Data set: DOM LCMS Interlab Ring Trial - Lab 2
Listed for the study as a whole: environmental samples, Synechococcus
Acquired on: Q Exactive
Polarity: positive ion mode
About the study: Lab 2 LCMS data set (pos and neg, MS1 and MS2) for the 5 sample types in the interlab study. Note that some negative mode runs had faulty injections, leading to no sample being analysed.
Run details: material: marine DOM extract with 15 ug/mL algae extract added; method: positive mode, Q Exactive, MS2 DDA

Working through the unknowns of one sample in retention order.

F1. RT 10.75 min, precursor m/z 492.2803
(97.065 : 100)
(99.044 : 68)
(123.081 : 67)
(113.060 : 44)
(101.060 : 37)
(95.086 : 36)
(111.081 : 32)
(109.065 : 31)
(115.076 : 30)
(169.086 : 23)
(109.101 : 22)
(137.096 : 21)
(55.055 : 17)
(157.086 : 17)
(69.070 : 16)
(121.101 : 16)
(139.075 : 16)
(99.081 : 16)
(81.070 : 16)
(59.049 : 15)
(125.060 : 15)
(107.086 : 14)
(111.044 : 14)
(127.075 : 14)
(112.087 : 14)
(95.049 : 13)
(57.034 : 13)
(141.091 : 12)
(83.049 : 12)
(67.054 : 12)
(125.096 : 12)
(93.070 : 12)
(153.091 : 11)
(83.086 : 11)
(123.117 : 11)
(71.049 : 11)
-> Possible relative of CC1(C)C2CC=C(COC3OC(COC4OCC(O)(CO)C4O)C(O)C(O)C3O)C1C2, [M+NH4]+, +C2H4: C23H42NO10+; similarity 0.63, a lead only. Candidate ion formulas, none certain: C23H42NO10+ (score 0.36, explains 100%). Small ions: 157.086 C8H13O3+, 153.091 C9H13O2+, 141.091 C8H13O2+, 127.075 C7H11O2+, 125.096 C8H13O+, 125.060 C7H9O2+, 123.117 C9H15+, 115.076 C6H11O2+, 113.060 C6H9O2+, 112.087 C5H10N3+, 111.081 C7H11O+, 111.044 C6H7O2+, 109.101 C8H13+, 109.065 C7H9O+, 107.086 C8H11+, 101.060 C5H9O2+, 99.081 C6H11O+, 99.044 C5H7O2+, 97.065 C6H9O+, 95.086 C7H11+, 95.049 C6H7O+, 93.070 C7H9+, 83.086 C6H11+, 83.049 C5H7O+, 81.070 C6H9+, 71.049 C4H7O+, 69.070 C5H9+, 67.054 C5H7+, 59.049 C3H7O+, 57.034 C3H5O+, 55.055 C4H7+.

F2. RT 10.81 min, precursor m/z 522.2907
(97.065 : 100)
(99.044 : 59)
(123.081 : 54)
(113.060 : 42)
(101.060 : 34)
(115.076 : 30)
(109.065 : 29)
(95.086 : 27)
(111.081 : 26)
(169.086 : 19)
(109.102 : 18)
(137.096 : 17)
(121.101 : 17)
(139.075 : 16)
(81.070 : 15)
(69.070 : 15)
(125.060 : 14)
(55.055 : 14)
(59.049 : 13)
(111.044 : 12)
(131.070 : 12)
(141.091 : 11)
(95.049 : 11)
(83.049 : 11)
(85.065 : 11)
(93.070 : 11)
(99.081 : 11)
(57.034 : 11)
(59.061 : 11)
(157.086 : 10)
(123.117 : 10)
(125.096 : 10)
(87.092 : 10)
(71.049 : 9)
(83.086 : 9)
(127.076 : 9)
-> Candidate ion formulas, none certain: C24H44NO11+ (score 0.32, explains 100%). Small ions: 169.086 C9H13O3+, 157.086 C8H13O3+, 141.091 C8H13O2+, 139.075 C8H11O2+, 131.070 C6H11O3+, 127.076 C7H11O2+, 125.096 C8H13O+, 125.060 C7H9O2+, 123.117 C9H15+, 115.076 C6H11O2+, 113.060 C6H9O2+, 111.081 C7H11O+, 111.044 C6H7O2+, 109.102 C8H13+, 109.065 C7H9O+, 101.060 C5H9O2+, 99.081 C6H11O+, 99.044 C5H7O2+, 97.065 C6H9O+, 95.086 C7H11+, 95.049 C6H7O+, 93.070 C7H9+, 87.092 C4H11N2+, 85.065 C5H9O+, 83.086 C6H11+, 83.049 C5H7O+, 81.070 C6H9+, 71.049 C4H7O+, 69.070 C5H9+, 59.061 C2H7N2+, 59.049 C3H7O+, 57.034 C3H5O+, 55.055 C4H7+.

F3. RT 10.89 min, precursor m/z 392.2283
(97.065 : 100) = C6H9O+
(99.044 : 60) = C5H7O2+
(113.060 : 58) = C6H9O2+
(123.081 : 47)
(101.060 : 45) = C5H9O2+
(115.076 : 36) = C6H11O2+
(109.065 : 36) = C7H9O+
(111.081 : 29) = C7H11O+
(95.086 : 22) = C7H11+
(169.086 : 20) = C9H13O3+
(111.044 : 19) = C6H7O2+
(69.070 : 17) = C5H9+
(125.060 : 17) = C7H9O2+
(137.096 : 16)
(55.055 : 15) = C4H7+
(59.049 : 14) = C3H7O+
(157.086 : 14) = C8H13O3+
(139.075 : 14) = C8H11O2+
(109.101 : 14) = C8H13+
(99.081 : 13) = C6H11O+
(95.049 : 13) = C6H7O+
(89.060 : 13) = C4H9O2+
(81.070 : 12) = C6H9+
(57.034 : 12) = C3H5O+
(141.091 : 11) = C8H13O2+
(121.101 : 11)
(125.096 : 11) = C8H13O+
(93.070 : 11) = C7H9+
(107.086 : 10) = C8H11+
(127.075 : 10) = C7H11O2+
(153.091 : 10) = C9H13O2+
(73.065 : 10) = C4H9O+
(85.065 : 10) = C5H9O+
(67.054 : 10) = C5H7+
(71.049 : 10) = C4H7O+
(85.029 : 9) = C4H5O2+
-> Ion formula probably C18H34NO8+. Confidence 0.55.

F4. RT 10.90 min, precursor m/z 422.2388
(97.065 : 100) = C6H9O+
(99.044 : 56) = C5H7O2+
(123.081 : 48)
(113.060 : 47) = C6H9O2+
(101.060 : 44) = C5H9O2+
(115.076 : 40) = C6H11O2+
(95.086 : 34) = C7H11+
(109.065 : 27) = C7H9O+
(169.086 : 22) = C9H13O3+
(111.081 : 21) = C7H11O+
(109.101 : 19) = C8H13+
(59.049 : 17) = C3H7O+
(69.070 : 17) = C5H9+
(127.112 : 17) = C8H15O+
(137.096 : 16)
(55.055 : 16) = C4H7+
(125.060 : 15) = C7H9O2+
(99.081 : 15) = C6H11O+
(121.101 : 13)
(57.034 : 13) = C3H5O+
(85.065 : 12) = C5H9O+
(71.049 : 12) = C4H7O+
(73.065 : 12) = C4H9O+
(111.044 : 12) = C6H7O2+
(139.075 : 12) = C8H11O2+
(89.060 : 12) = C4H9O2+
(87.044 : 12) = C4H7O2+
(131.070 : 12) = C6H11O3+
(95.049 : 12) = C6H7O+
(81.070 : 11) = C6H9+
(127.075 : 11) = C7H11O2+
(83.049 : 11) = C5H7O+
(157.086 : 11) = C8H13O3+
(85.029 : 10) = C4H5O2+
(141.091 : 10) = C8H13O2+
(93.070 : 10) = C7H9+
-> C19H36NO9+; most likely C19H32O9 as [M+NH4]+. No structure assigned. Confidence 0.82.

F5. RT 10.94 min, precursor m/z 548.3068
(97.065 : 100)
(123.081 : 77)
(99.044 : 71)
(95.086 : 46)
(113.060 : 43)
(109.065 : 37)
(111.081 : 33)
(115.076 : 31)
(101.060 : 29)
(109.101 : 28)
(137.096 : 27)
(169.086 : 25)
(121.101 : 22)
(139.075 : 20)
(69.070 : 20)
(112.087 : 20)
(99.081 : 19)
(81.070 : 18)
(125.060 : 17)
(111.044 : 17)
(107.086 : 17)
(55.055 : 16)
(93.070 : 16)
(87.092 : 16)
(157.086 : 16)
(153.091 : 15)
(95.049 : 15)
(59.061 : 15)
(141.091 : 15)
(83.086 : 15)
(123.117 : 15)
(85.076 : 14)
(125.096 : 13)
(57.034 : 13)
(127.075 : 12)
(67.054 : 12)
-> Candidate ion formulas, none certain: C26H46NO11+ (score 0.54, explains 96%). If right, neutral C26H42O11, [M+NH4]+. If C26H46NO11+: fragment formulas: 169.086 C9H13O3+, 157.086 C8H13O3+, 153.091 C9H13O2+, 141.091 C8H13O2+, 139.075 C8H11O2+, 127.075 C7H11O2+, 125.096 C8H13O+, 125.060 C7H9O2+, 123.117 C9H15+, 115.076 C6H11O2+, 113.060 C6H9O2+, 111.081 C7H11O+, 111.044 C6H7O2+, 109.101 C8H13+, 109.065 C7H9O+, 107.086 C8H11+, 101.060 C5H9O2+, 99.081 C6H11O+, 99.044 C5H7O2+, 97.065 C6H9O+, 95.086 C7H11+, 95.049 C6H7O+, 93.070 C7H9+, 83.086 C6H11+, 81.070 C6H9+, 69.070 C5H9+, 67.054 C5H7+, 57.034 C3H5O+, 55.055 C4H7+.

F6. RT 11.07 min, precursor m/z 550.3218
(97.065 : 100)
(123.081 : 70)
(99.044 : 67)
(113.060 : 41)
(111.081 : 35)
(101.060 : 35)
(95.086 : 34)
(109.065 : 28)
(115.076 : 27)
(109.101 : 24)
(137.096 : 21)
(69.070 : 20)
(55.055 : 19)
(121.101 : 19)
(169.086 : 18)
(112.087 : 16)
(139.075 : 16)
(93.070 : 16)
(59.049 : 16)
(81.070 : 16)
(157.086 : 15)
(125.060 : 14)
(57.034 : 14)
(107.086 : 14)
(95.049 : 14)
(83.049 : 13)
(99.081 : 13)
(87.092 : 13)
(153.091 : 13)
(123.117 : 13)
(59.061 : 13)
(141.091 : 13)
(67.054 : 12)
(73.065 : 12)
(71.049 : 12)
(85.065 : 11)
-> Candidate ion formulas, none certain: C26H48NO11+ (score 0.28, explains 96%). Small ions: 157.086 C8H13O3+, 141.091 C8H13O2+, 139.075 C8H11O2+, 125.060 C7H9O2+, 123.117 C9H15+, 115.076 C6H11O2+, 113.060 C6H9O2+, 112.087 C5H10N3+, 111.081 C7H11O+, 109.101 C8H13+, 109.065 C7H9O+, 107.086 C8H11+, 101.060 C5H9O2+, 99.081 C6H11O+, 99.044 C5H7O2+, 97.065 C6H9O+, 95.086 C7H11+, 95.049 C6H7O+, 93.070 C7H9+, 87.092 C4H11N2+, 85.065 C5H9O+, 83.049 C5H7O+, 81.070 C6H9+, 73.065 C4H9O+, 71.049 C4H7O+, 69.070 C5H9+, 67.054 C5H7+, 59.061 C2H7N2+, 59.049 C3H7O+, 57.034 C3H5O+, 55.055 C4H7+.

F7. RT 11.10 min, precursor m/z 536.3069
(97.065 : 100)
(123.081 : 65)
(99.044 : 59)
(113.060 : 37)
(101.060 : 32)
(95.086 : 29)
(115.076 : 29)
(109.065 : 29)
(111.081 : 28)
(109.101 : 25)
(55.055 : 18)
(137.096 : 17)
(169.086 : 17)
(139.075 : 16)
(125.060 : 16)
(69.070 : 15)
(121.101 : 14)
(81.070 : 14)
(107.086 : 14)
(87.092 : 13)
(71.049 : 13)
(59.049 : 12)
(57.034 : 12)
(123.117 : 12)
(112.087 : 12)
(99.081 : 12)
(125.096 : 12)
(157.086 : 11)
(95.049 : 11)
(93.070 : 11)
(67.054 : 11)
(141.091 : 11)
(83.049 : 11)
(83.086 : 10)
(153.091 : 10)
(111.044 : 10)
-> Candidate ion formulas, none certain: C25H46NO11+ (score 0.76, explains 96%). If right, neutral C25H42O11, [M+NH4]+. If C25H46NO11+: assigned ions: 169.086 C9H13O3+, 157.086 C8H13O3+, 153.091 C9H13O2+, 141.091 C8H13O2+, 139.075 C8H11O2+, 125.096 C8H13O+, 125.060 C7H9O2+, 123.117 C9H15+, 115.076 C6H11O2+, 113.060 C6H9O2+, 111.081 C7H11O+, 111.044 C6H7O2+, 109.101 C8H13+, 109.065 C7H9O+, 107.086 C8H11+, 101.060 C5H9O2+, 99.081 C6H11O+, 99.044 C5H7O2+, 97.065 C6H9O+, 95.086 C7H11+, 95.049 C6H7O+, 93.070 C7H9+, 83.086 C6H11+, 83.049 C5H7O+, 81.070 C6H9+, 71.049 C4H7O+, 69.070 C5H9+, 67.054 C5H7+, 59.049 C3H7O+, 57.034 C3H5O+, 55.055 C4H7+.

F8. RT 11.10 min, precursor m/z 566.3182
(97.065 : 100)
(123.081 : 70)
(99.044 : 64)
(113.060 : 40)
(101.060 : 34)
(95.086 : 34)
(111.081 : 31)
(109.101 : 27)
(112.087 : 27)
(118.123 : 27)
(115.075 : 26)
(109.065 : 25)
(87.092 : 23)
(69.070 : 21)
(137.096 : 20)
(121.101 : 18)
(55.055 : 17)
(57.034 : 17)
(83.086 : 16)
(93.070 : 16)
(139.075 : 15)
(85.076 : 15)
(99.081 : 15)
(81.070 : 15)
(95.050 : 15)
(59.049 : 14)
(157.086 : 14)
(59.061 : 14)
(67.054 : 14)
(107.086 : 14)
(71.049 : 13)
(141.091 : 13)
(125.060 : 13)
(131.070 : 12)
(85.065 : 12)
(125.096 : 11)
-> Candidate ion formulas, none certain: C26H48NO12+ (score 0.89, explains 91%). If C26H48NO12+: assigned ions: 157.086 C8H13O3+, 141.091 C8H13O2+, 139.075 C8H11O2+, 131.070 C6H11O3+, 125.096 C8H13O+, 125.060 C7H9O2+, 115.075 C6H11O2+, 113.060 C6H9O2+, 111.081 C7H11O+, 109.101 C8H13+, 109.065 C7H9O+, 107.086 C8H11+, 101.060 C5H9O2+, 99.081 C6H11O+, 99.044 C5H7O2+, 97.065 C6H9O+, 95.086 C7H11+, 95.050 C6H7O+, 93.070 C7H9+, 85.065 C5H9O+, 83.086 C6H11+, 81.070 C6H9+, 71.049 C4H7O+, 69.070 C5H9+, 67.054 C5H7+, 59.049 C3H7O+, 57.034 C3H5O+, 55.055 C4H7+.

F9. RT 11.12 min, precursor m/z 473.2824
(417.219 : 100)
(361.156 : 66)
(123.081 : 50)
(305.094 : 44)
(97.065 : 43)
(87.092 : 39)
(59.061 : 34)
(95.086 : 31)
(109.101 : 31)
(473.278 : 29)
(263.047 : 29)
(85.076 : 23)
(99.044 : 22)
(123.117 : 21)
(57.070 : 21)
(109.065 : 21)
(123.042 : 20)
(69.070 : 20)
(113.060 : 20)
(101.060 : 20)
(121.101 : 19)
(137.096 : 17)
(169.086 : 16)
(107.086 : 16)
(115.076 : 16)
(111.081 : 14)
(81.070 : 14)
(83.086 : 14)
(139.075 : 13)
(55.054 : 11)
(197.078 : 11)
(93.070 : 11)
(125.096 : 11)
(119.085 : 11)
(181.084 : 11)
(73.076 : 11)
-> Losses from the precursor: C4H8 to 417.219. Small ions: 169.086 C9H13O3+, 125.096 C8H13O+, 123.117 C9H15+, 119.085 C9H11+, 115.076 C6H11O2+, 113.060 C6H9O2+, 111.081 C7H11O+, 109.101 C8H13+, 109.065 C7H9O+, 107.086 C8H11+, 101.060 C5H9O2+, 99.044 C5H7O2+, 97.065 C6H9O+, 95.086 C7H11+, 93.070 C7H9+, 87.092 C4H11N2+, 85.076 C4H9N2+, 83.086 C6H11+, 81.070 C6H9+, 73.076 C3H9N2+, 69.070 C5H9+, 59.061 C2H7N2+, 57.070 C4H9+, 55.054 C4H7+.

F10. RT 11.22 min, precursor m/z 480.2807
(97.065 : 100) = C6H9O+
(123.081 : 56)
(99.044 : 55) = C5H7O2+
(113.060 : 43) = C6H9O2+
(101.060 : 42) = C5H9O2+
(115.076 : 38) = C6H11O2+
(95.086 : 37) = C7H11+
(111.081 : 30) = C7H11O+
(109.065 : 26) = C7H9O+
(69.070 : 20) = C5H9+
(59.049 : 20) = C3H7O+
(109.101 : 19) = C8H13+
(169.086 : 19) = C9H13O3+
(55.055 : 18) = C4H7+
(125.060 : 17) = C7H9O2+
(137.096 : 17)
(121.101 : 16)
(89.060 : 15) = C4H9O2+
(95.049 : 15) = C6H7O+
(131.070 : 15) = C6H11O3+
(99.081 : 15) = C6H11O+
(71.049 : 15) = C4H7O+
(85.065 : 14) = C5H9O+
(139.075 : 14) = C8H11O2+
(157.086 : 14) = C8H13O3+
(57.034 : 13) = C3H5O+
(93.070 : 13) = C7H9+
(127.075 : 13) = C7H11O2+
(118.123 : 13)
(141.091 : 12) = C8H13O2+
(67.054 : 12) = C5H7+
(111.044 : 12) = C6H7O2+
(83.049 : 11) = C5H7O+
(81.070 : 11) = C6H9+
(73.065 : 11) = C4H9O+
(83.086 : 10) = C6H11+
-> Ion formula probably C22H42NO10+. Confidence 0.59.

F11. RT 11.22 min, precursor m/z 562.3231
(97.065 : 100) = C6H9O+
(123.081 : 80)
(99.044 : 64) = C5H7O2+
(113.060 : 41) = C6H9O2+
(95.086 : 36) = C7H11+
(101.060 : 31) = C5H9O2+
(111.081 : 31) = C7H11O+
(109.065 : 30) = C7H9O+
(137.096 : 28)
(115.076 : 27) = C6H11O2+
(169.086 : 25) = C9H13O3+
(109.101 : 24) = C8H13+
(69.070 : 22) = C5H9+
(121.101 : 21)
(125.060 : 18) = C7H9O2+
(118.123 : 18) = C6H16NO+
(107.086 : 17) = C8H11+
(139.075 : 17) = C8H11O2+
(111.044 : 17) = C6H7O2+
(93.070 : 16) = C7H9+
(153.091 : 16) = C9H13O2+
(55.055 : 16) = C4H7+
(87.092 : 16)
(112.087 : 15)
(99.081 : 15) = C6H11O+
(83.086 : 14) = C6H11+
(81.070 : 14) = C6H9+
(123.117 : 14) = C9H15+
(59.049 : 13) = C3H7O+
(95.049 : 13) = C6H7O+
(85.076 : 12)
(157.086 : 12) = C8H13O3+
(127.075 : 12) = C7H11O2+
(165.091 : 12) = C10H13O2+
(67.054 : 12) = C5H7+
(57.034 : 11) = C3H5O+
-> Ion formula probably C27H48NO11+. Another ion of the same compound would help confirm this. Confidence 0.71.

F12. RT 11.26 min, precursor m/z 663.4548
(495.266 : 100) = C30H40O4P+
(439.203 : 53) = C26H32O4P+
(551.329 : 48) = C34H48O4P+
(607.392 : 39) = C38H56O4P+
(383.141 : 33) = C22H24O4P+
(663.458 : 19) = precursor
(85.076 : 18)
(87.092 : 16)
(57.070 : 15) = C4H9+
(327.079 : 13) = C18H16O4P+
(123.080 : 9)
(97.065 : 9) = C6H9O+
(59.061 : 9)
(99.044 : 6)
(477.217 : 5)
(95.086 : 5) = C7H11+
(533.282 : 5)
(55.029 : 4)
(121.101 : 4)
(111.081 : 4)
(109.065 : 4)
(112.087 : 4)
(645.408 : 4)
(113.060 : 4)
(118.123 : 4)
(111.092 : 4)
(97.076 : 3)
(101.060 : 3)
(137.096 : 3)
(109.101 : 3)
(69.070 : 3)
(123.117 : 3)
(423.171 : 3)
(115.075 : 3)
(73.076 : 3)
(123.042 : 3)
-> Likely Tris(2,4-di-tert-butylphenyl)phosphate, CC(C)(C)c1ccc(OP(=O)(Oc2ccc(C(C)(C)C)cc2C(C)(C)C)Oc2ccc(C(C)(C)C)cc2C(C)(C)C)c(C(C)(C)C)c1 or a close isomer (C42H63O4P, [M+H]+). Confidence 0.81.
Structure candidates for C42H63O4P [M+H]+, most likely first: Tris(2,4-di-tert-butylphenyl)phosphate, CC(C)(C)c1ccc(OP(=O)(Oc2ccc(C(C)(C)C)cc2C(C)(C)C)Oc2ccc(C(C)(C)C)cc2C(C)(C)C)c(C(C)(C)C)c1, p=0.50; tris(3,5-ditert-butylphenyl) phosphate, CC(C)(C)c1cc(OP(=O)(Oc2cc(C(C)(C)C)cc(C(C)(C)C)c2)Oc2cc(C(C)(C)C)cc(C(C)(C)C)c2)cc(C(C)(C)C)c1, p=0.07; tris(2,5-ditert-butylphenyl) phosphate, CC(C)(C)c1ccc(C(C)(C)C)c(OP(=O)(Oc2cc(C(C)(C)C)ccc2C(C)(C)C)Oc2cc(C(C)(C)C)ccc2C(C)(C)C)c1, p=0.06; tris(3,4-ditert-butylphenyl) phosphate, CC(C)(C)c1ccc(OP(=O)(Oc2ccc(C(C)(C)C)c(C(C)(C)C)c2)Oc2ccc(C(C)(C)C)c(C(C)(C)C)c2)cc1C(C)(C)C, p=0.04; something else, p=0.33

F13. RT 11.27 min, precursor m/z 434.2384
(97.065 : 100) = C6H9O+
(99.044 : 66) = C5H7O2+
(123.081 : 56)
(113.060 : 40) = C6H9O2+
(111.081 : 34) = C7H11O+
(101.060 : 33) = C5H9O2+
(109.065 : 31) = C7H9O+
(115.076 : 31) = C6H11O2+
(95.086 : 26) = C7H11+
(169.086 : 25) = C9H13O3+
(109.101 : 19) = C8H13+
(137.096 : 19)
(111.044 : 18) = C6H7O2+
(125.060 : 18) = C7H9O2+
(157.086 : 15) = C8H13O3+
(99.081 : 15) = C6H11O+
(121.101 : 14)
(141.091 : 14) = C8H13O2+
(139.075 : 14) = C8H11O2+
(81.070 : 14) = C6H9+
(55.055 : 14) = C4H7+
(69.070 : 13) = C5H9+
(57.034 : 13) = C3H5O+
(59.049 : 13) = C3H7O+
(93.070 : 13) = C7H9+
(127.075 : 12) = C7H11O2+
(107.086 : 12) = C8H11+
(153.091 : 12) = C9H13O2+
(125.096 : 10) = C8H13O+
(71.049 : 10) = C4H7O+
(95.049 : 10) = C6H7O+
(85.065 : 9) = C5H9O+
(67.054 : 8) = C5H7+
(83.049 : 8) = C5H7O+
(85.029 : 8) = C4H5O2+
(83.086 : 8) = C6H11+
-> Ion formula probably C20H36NO9+. Confidence 0.62.

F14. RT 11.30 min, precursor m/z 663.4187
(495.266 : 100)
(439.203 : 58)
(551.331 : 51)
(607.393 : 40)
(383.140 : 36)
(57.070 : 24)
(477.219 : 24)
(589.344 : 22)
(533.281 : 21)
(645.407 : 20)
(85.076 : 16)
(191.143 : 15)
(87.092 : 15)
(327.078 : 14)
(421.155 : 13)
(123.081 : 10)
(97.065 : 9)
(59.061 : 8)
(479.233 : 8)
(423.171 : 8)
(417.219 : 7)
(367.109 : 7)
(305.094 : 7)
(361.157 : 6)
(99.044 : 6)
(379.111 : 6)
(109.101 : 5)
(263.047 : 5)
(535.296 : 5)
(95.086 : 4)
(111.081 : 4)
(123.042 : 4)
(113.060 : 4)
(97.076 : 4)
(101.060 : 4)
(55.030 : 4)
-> Losses from the precursor: H2O to 645.407. Small ions: 109.101 C8H13+, 99.044 C5H7O2+, 97.065 C6H9O+, 87.092 C4H11N2+, 85.076 C4H9N2+, 59.061 C2H7N2+, 57.070 C4H9+.

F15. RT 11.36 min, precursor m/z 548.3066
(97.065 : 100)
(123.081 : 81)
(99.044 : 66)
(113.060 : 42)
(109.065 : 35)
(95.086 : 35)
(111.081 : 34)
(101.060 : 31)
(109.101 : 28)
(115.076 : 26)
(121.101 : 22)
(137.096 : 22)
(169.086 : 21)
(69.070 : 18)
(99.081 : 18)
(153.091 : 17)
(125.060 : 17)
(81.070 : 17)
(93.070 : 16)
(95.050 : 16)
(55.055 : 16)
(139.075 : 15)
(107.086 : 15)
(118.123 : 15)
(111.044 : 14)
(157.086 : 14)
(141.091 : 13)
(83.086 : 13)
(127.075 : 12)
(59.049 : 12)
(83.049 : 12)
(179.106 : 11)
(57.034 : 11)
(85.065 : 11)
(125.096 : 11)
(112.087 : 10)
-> Candidate ion formulas, none certain: C26H46NO11+ (score 0.49, explains 100%). Small ions: 169.086 C9H13O3+, 157.086 C8H13O3+, 153.091 C9H13O2+, 141.091 C8H13O2+, 127.075 C7H11O2+, 125.096 C8H13O+, 125.060 C7H9O2+, 118.123 C6H16NO+, 115.076 C6H11O2+, 113.060 C6H9O2+, 112.087 C5H10N3+, 111.081 C7H11O+, 111.044 C6H7O2+, 109.101 C8H13+, 109.065 C7H9O+, 107.086 C8H11+, 101.060 C5H9O2+, 99.081 C6H11O+, 99.044 C5H7O2+, 97.065 C6H9O+, 95.086 C7H11+, 95.050 C6H7O+, 93.070 C7H9+, 85.065 C5H9O+, 83.086 C6H11+, 83.049 C5H7O+, 81.070 C6H9+, 69.070 C5H9+, 59.049 C3H7O+, 57.034 C3H5O+, 55.055 C4H7+.

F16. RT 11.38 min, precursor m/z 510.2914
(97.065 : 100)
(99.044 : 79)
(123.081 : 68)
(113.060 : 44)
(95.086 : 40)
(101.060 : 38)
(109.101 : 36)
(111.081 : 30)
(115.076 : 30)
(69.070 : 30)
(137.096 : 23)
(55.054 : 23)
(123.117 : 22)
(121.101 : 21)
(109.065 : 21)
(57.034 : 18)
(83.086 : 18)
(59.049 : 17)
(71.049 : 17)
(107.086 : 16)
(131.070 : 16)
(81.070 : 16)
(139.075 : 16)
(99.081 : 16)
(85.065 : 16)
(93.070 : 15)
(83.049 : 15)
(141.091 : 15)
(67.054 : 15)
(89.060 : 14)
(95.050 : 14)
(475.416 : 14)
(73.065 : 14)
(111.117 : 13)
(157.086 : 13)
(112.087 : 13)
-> Candidate ion formulas, none certain: C23H44NO11+ (score 0.80, explains 100%). If right, neutral C23H40O11, [M+NH4]+. If C23H44NO11+: main product ions: 157.086 C8H13O3+, 141.091 C8H13O2+, 139.075 C8H11O2+, 131.070 C6H11O3+, 123.117 C9H15+, 115.076 C6H11O2+, 113.060 C6H9O2+, 111.117 C8H15+, 111.081 C7H11O+, 109.101 C8H13+, 109.065 C7H9O+, 107.086 C8H11+, 101.060 C5H9O2+, 99.081 C6H11O+, 99.044 C5H7O2+, 97.065 C6H9O+, 95.086 C7H11+, 95.050 C6H7O+, 93.070 C7H9+, 89.060 C4H9O2+, 85.065 C5H9O+, 83.086 C6H11+, 83.049 C5H7O+, 81.070 C6H9+, 73.065 C4H9O+, 71.049 C4H7O+, 69.070 C5H9+, 67.054 C5H7+, 59.049 C3H7O+, 57.034 C3H5O+, 55.054 C4H7+.
